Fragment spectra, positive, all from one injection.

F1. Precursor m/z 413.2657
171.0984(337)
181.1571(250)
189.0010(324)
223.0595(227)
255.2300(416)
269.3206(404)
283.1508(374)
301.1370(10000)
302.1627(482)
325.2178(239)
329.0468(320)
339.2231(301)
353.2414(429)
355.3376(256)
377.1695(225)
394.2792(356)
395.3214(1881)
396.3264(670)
Ion formula probably C24H38NaO4+. Much of the strong signal is not assigned to this ion. Retention time: 18.0 min.

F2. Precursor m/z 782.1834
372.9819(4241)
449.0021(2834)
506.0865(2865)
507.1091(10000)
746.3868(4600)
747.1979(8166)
[M+NH4]+ of C37H36N2O10S3, probably Fast green FCF, CCN(Cc1cccc(S(=O)(=O)O)c1)c1ccc(C(=C2C=CC(=[N+](CC)Cc3cccc(S(=O)(=O)O)c3)C=C2)c2ccc(O)cc2S(=O)(=O)[O-])cc1. Retention time: 13.8 min.
Structure candidates for C37H36N2O10S3 [M+NH4]+, most likely first: Fast green FCF, CCN(Cc1cccc(S(=O)(=O)O)c1)c1ccc(C(=C2C=CC(=[N+](CC)Cc3cccc(S(=O)(=O)O)c3)C=C2)c2ccc(O)cc2S(=O)(=O)[O-])cc1 75%; something else 25%

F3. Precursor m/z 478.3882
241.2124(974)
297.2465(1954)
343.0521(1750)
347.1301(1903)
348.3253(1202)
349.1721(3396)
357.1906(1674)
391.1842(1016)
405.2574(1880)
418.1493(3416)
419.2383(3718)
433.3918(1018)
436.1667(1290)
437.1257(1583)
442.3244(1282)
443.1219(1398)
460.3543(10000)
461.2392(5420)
Ion formula probably C29H52NO4+. Much of the strong signal is not assigned to this ion. Retention time: 22.6 min.

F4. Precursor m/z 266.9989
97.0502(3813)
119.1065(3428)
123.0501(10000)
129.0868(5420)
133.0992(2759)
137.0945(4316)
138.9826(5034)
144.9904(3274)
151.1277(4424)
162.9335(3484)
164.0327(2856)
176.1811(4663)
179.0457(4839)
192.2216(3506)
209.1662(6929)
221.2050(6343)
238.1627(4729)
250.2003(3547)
Unknown. Retention time: 18.5 min.

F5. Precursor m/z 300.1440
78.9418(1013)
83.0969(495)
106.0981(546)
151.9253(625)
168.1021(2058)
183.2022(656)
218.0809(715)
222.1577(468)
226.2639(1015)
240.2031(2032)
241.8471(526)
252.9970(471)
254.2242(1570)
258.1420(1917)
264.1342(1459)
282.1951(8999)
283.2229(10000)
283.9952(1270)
Mass differences fit C5H8O4 to 168.1021. Fragments with one fitting formula: 106.0981 C3H12N3O+. Retention time: 19.5 min.

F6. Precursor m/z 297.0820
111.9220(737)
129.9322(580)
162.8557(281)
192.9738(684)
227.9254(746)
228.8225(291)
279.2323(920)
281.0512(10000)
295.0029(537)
Tentatively Fluzinamide, CNC(=O)N1CC(Oc2cccc(C(F)(F)F)c2)C1 (C12H13F3N2O2, [M+Na]+). Retention time: 5.3 min.
Structure candidates for C12H13F3N2O2 [M+Na]+, most likely first: Fluzinamide, CNC(=O)N1CC(Oc2cccc(C(F)(F)F)c2)C1 62%; something else 38%
Annotated peaks: 281.0512 C11H9F3N2NaO2+

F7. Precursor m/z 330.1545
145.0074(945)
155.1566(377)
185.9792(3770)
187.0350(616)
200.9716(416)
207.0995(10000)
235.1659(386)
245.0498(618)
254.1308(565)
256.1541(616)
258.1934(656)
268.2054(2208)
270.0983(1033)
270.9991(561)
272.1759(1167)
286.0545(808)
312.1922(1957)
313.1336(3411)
Ion formula probably C15H24NO7+. Retention time: 9.0 min.

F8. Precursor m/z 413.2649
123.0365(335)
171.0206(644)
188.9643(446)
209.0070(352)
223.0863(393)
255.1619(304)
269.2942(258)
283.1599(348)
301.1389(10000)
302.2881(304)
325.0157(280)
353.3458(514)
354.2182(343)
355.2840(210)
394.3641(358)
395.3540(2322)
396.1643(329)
Ion formula probably C24H38NaO4+. Retention time: 27.8 min.
Annotated peaks: 301.1389 C16H22NaO4+

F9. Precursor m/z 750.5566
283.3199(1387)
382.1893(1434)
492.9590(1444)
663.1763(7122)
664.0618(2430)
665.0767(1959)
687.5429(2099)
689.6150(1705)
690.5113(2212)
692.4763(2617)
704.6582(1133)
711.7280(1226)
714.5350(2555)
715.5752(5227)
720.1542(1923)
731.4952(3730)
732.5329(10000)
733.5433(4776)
Mass differences fit 2 H2O to 714.5350. Retention time: 22.4 min.

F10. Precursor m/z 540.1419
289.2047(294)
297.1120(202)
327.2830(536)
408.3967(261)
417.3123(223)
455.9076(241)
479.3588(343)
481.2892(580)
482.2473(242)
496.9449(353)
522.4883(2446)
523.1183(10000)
Mass differences fit NH3 to 523.1183. Ranked ion formulas (unconfirmed): C23H30N3O8S2+ (score 0.13, explains 40%). Retention time: 12.2 min.

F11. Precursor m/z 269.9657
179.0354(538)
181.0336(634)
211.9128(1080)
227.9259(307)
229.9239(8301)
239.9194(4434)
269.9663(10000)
Reads as inorganic or metal-containing ion. Retention time: 3.8 min.

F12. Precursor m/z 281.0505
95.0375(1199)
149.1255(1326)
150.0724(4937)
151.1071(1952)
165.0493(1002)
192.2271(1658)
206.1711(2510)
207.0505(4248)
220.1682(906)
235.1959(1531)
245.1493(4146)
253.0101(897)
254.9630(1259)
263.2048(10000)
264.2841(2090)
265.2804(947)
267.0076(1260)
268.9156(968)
Mass differences fit C2H2O3 to 207.0505. Retention time: 13.7 min.

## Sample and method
Acquired on: LTQ Velos ETD
Study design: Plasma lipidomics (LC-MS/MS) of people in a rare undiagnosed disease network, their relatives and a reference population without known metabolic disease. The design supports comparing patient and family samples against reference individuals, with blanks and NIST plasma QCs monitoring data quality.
This injection: run type: blank; method: LC-MS/MS lipidomics positive mode
Title: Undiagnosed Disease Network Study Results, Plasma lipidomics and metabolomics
